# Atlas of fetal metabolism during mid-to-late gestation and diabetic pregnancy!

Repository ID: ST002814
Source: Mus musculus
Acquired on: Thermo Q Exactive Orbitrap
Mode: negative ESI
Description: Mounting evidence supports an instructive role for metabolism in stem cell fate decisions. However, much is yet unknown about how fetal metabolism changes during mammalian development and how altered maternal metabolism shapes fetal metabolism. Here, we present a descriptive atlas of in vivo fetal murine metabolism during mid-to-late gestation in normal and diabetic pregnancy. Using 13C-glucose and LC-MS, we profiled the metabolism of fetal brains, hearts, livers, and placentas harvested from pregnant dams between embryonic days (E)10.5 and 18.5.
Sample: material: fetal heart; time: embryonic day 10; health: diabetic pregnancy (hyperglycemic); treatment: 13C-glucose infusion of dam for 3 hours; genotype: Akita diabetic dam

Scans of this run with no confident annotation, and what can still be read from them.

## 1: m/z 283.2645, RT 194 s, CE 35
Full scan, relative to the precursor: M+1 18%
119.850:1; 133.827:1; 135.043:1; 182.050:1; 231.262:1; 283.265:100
Tentative composition C18H35O2-.

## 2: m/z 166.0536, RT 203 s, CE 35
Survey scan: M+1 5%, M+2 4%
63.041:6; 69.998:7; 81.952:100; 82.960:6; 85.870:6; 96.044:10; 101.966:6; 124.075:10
Likely inorganic or metal-containing ion. A better scan would help confirm this. Confidence 0.78.

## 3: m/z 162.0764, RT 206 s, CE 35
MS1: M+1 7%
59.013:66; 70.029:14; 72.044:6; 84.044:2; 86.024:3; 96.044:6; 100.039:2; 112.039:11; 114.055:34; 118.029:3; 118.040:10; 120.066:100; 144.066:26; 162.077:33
Neutral losses: H2O to 144.066, C2H2O to 120.066.

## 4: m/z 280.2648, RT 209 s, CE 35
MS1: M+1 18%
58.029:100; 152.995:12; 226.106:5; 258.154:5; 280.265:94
Tentative composition C18H34NO-.

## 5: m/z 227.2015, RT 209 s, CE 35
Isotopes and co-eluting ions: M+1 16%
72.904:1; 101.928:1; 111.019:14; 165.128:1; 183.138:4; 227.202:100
Tentative composition C14H27O2-.

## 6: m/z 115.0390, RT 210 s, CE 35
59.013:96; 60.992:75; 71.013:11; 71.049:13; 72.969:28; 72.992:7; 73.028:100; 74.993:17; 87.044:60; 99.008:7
Neutral losses: CO to 87.044, C2H2O to 73.028. The spectrum may be mixed.

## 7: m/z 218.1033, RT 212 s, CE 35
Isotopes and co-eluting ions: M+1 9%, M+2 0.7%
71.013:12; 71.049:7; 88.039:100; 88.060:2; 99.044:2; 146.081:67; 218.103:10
Composition C9H16NO5-; not identified further.

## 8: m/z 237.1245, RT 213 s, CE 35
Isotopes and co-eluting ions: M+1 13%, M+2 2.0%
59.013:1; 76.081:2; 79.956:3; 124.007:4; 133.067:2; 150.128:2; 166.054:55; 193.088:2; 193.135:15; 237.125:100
Tentative composition C12H17N2O3-. A better scan would help confirm this.

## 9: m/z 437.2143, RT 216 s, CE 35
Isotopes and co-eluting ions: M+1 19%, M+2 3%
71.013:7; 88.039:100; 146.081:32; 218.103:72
Composition C18H33N2O10-; not identified further.

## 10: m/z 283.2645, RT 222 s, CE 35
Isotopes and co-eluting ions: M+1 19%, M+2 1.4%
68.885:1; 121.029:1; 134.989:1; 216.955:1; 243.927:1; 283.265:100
Tentative composition C18H35O2-.

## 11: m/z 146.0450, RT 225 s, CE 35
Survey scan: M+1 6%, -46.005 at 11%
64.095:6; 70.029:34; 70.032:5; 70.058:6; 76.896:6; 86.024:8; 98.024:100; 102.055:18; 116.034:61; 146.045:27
Neutral losses: CH2O to 116.034, CO2 to 102.055.

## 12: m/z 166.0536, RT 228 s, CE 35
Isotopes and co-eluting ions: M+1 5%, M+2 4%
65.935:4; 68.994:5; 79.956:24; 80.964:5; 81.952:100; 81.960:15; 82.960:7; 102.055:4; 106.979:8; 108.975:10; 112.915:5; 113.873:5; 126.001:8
Likely inorganic or metal-containing ion. Confidence 0.80.

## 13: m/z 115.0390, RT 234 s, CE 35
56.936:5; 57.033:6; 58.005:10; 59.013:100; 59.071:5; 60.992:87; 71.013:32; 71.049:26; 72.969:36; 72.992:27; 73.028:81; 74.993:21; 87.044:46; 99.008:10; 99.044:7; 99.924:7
Neutral losses: CO to 87.044, C2H2O to 73.028. The spectrum may be mixed.

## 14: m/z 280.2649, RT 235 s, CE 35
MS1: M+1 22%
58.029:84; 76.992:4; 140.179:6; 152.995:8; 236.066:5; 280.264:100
Tentative composition C18H34NO-.

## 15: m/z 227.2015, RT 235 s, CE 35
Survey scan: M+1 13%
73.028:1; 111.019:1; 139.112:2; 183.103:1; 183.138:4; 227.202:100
Tentative composition C14H27O2-.

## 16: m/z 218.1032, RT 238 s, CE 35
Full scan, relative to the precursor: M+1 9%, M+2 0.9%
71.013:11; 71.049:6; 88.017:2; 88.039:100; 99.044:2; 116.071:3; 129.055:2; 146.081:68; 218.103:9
[M-H]- of C9H17NO5: pantothenic acid, CC(C)(CO)C(O)C(=O)NCCC(=O)O.
